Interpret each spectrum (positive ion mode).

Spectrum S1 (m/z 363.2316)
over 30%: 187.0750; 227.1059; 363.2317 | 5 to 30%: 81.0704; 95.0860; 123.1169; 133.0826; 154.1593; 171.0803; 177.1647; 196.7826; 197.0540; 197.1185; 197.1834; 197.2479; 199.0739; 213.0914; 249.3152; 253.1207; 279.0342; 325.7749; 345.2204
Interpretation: Small ions: 154.1593 C10H20N+, 123.1169 C9H15+, 95.0860 C7H11+, 81.0704 C6H9+. RT 2259 s.

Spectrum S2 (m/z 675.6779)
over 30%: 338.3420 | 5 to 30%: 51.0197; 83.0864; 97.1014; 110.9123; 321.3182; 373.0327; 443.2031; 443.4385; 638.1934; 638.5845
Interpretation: The ion at 338.3420 would be the monomer if this is a proton-bound dimer. Small ions: 97.1014 C7H13+, 83.0864 C6H11+. Ranked ion formulas (unconfirmed): C44H87N2O2+ 0.40. RT 2285 s.

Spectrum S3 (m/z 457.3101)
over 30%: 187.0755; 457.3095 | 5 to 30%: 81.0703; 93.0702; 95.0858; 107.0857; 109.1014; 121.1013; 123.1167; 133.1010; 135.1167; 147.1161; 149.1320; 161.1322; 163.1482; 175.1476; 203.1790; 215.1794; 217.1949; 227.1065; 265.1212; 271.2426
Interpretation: Small ions: 121.1013 C9H13+, 109.1014 C8H13+, 107.0857 C8H11+, 95.0858 C7H11+, 81.0703 C6H9+. RT 2257 s.

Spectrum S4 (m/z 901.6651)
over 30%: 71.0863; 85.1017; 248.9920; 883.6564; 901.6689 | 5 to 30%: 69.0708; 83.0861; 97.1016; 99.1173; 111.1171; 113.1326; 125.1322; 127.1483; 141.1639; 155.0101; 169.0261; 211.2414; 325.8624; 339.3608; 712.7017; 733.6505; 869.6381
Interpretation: Precursor loses H2O to 883.6564. Ion formula probably C47H99O11P2+. Estimated probability 0.79. RT 2252 s.

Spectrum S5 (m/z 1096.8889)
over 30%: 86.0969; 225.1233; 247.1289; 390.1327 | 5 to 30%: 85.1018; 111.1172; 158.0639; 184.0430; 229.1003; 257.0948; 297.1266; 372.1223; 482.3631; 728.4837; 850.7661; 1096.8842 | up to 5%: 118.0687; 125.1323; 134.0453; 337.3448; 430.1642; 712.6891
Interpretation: Small ions: 111.1172 C8H15+, 86.0969 C5H12N+, 85.1018 C6H13+. Commonly read as 86.0969 (leucine or isoleucine immonium), though other structures fit. RT 2254 s.

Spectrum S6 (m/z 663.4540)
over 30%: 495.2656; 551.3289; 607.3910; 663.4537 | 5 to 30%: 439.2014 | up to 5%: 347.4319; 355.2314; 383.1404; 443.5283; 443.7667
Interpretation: Ion formula probably C42H64O4P+. This spectrum alone may not be enough to confirm it. RT 2245 s.

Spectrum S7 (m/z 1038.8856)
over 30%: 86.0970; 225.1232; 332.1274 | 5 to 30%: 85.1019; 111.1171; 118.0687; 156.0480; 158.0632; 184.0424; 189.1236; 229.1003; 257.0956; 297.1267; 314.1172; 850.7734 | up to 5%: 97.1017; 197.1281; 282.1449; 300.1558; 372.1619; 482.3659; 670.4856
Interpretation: Small ions: 111.1171 C8H15+, 86.0970 C5H12N+, 85.1019 C6H13+. Commonly read as 86.0970 (leucine or isoleucine immonium), though other structures fit. RT 2329 s.

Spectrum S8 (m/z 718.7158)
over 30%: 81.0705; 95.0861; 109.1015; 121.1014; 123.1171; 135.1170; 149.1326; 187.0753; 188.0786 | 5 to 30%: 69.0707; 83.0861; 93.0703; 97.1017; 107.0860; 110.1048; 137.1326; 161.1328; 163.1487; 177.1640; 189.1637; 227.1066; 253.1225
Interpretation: Small ions: 149.1326 C11H17+, 121.1014 C9H13+, 109.1015 C8H13+, 95.0861 C7H11+, 81.0705 C6H9+. RT 2169 s.

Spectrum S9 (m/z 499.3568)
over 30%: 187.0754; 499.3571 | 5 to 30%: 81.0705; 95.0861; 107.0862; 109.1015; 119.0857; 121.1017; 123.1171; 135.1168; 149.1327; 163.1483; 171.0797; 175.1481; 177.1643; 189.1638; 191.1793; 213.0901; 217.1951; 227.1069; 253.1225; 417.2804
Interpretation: Small ions: 163.1483 C12H19+, 149.1327 C11H17+, 123.1171 C9H15+, 109.1015 C8H13+, 95.0861 C7H11+. RT 2255 s.

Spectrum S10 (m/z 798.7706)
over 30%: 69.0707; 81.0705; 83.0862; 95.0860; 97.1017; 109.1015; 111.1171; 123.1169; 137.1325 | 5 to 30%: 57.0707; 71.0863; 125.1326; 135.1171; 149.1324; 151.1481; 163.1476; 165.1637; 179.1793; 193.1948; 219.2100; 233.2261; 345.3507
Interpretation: Small ions: 123.1169 C9H15+, 109.1015 C8H13+, 95.0860 C7H11+, 83.0862 C6H11+, 81.0705 C6H9+. RT 2221 s.

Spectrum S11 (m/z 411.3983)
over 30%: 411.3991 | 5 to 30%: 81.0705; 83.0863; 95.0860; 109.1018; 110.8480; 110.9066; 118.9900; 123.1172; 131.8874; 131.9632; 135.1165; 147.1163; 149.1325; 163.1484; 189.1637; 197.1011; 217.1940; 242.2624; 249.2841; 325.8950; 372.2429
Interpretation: Ion formula probably C30H51+. RT 2259 s.

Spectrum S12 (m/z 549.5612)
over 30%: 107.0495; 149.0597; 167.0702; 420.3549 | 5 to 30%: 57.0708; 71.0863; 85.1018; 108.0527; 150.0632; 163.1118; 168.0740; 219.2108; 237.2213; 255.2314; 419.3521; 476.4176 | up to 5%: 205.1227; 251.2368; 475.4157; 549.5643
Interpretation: Small ions: 107.0495 C7H7O+, 85.1018 C6H13+, 71.0863 C5H11+. RT 2324 s.

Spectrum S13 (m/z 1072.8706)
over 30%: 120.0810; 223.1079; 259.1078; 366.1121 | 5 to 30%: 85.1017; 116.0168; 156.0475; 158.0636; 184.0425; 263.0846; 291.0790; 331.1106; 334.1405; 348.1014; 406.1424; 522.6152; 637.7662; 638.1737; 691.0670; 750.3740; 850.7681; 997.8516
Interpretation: Small ions: 120.0810 C8H10N+, 85.1017 C6H13+. Commonly read as 120.0810 (phenylalanine immonium), though other structures fit. RT 2310 s.

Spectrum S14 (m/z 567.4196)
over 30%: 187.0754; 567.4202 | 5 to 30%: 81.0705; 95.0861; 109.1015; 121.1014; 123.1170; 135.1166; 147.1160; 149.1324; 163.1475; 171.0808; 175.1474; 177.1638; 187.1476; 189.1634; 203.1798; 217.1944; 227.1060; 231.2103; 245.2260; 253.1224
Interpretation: Peaks explained: 187.0754 C12H11O2+, 149.1324 C11H17+. Ion formula probably C40H55O2+. Likely class: Prenol lipids. Estimated probability 0.81. RT 2254 s.

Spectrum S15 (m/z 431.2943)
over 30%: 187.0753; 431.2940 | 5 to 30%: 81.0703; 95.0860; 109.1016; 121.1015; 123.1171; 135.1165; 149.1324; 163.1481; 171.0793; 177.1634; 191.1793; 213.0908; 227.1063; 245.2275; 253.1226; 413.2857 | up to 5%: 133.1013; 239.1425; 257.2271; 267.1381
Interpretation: Precursor loses H2O to 413.2857. Main product ions: 413.2857 C30H37O+, 187.0753 C12H11O2+, 109.1016 C8H13+. Likely formula C30H38O2 ([M+H]+, ion C30H39O2+). Likely class: Prenol lipids. Estimated probability 0.83. RT 2257 s.

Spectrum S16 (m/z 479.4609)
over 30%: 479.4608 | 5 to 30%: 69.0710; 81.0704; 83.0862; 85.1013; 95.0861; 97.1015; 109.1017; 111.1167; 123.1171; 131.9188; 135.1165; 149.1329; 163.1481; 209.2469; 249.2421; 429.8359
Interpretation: Ion formula probably C35H59+. Estimated probability 0.61. RT 2256 s.

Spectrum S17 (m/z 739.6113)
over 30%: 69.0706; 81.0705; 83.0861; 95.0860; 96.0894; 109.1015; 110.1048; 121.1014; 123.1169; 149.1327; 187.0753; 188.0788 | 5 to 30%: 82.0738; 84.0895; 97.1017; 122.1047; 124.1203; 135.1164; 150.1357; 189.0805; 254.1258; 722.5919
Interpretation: Small ions: 123.1169 C9H15+, 109.1015 C8H13+, 95.0860 C7H11+, 83.0861 C6H11+, 81.0705 C6H9+. RT 2265 s.

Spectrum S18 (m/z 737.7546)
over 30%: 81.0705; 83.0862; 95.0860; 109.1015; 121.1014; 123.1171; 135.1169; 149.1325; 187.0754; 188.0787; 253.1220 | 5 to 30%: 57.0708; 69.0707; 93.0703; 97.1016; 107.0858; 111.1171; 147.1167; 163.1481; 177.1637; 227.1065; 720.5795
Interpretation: Small ions: 123.1171 C9H15+, 109.1015 C8H13+, 95.0860 C7H11+, 83.0862 C6H11+, 81.0705 C6H9+. RT 2272 s.

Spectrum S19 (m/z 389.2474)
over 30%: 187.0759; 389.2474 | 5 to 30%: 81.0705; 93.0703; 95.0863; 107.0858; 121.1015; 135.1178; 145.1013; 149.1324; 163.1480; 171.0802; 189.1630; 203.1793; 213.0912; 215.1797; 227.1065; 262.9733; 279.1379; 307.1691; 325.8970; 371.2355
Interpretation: Small ions: 121.1015 C9H13+, 107.0858 C8H11+, 95.0863 C7H11+, 93.0703 C7H9+, 81.0705 C6H9+. RT 2254 s.

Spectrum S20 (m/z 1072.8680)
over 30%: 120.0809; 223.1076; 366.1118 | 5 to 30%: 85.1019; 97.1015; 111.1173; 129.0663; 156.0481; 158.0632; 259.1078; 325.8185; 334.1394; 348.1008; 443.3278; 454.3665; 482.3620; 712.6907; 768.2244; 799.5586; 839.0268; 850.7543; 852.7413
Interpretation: Small ions: 129.0663 C5H9N2O2+, 120.0809 C8H10N+, 111.1173 C8H15+, 97.1015 C7H13+, 85.1019 C6H13+. Commonly read as 120.0809 (phenylalanine immonium), though other structures fit. RT 2247 s.

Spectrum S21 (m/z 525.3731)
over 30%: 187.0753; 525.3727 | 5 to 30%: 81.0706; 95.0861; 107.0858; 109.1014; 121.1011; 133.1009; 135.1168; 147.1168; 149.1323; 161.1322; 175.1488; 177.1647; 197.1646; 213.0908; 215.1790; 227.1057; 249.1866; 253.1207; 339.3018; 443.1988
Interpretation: Small ions: 109.1014 C8H13+, 107.0858 C8H11+, 95.0861 C7H11+, 81.0706 C6H9+. RT 2255 s.

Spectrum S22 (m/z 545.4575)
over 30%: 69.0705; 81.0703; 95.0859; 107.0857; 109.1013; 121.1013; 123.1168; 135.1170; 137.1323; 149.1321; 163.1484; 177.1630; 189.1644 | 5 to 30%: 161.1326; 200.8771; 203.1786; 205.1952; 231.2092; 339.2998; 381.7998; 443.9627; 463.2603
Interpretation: Ion formula probably C35H61O4+. Likely class: Prenol lipids. Estimated probability 0.83. RT 2203 s.

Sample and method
Species: Natronolimnobius baerhuensis
Mass spectrometer: Q Exactive
Study design: Intact polar lipids of haloarchaea isolated from hypersaline lakes were profiled by LC-MS/MS. Each species or strain was run once, so the design compares organisms without replicates.
Strain: JCM 12253
Material: archaeal cells, intact polar lipids
Title: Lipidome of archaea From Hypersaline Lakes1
Keywords: hypersaline lakes, lipids, archaea, sulfur-respiring haloarchaea
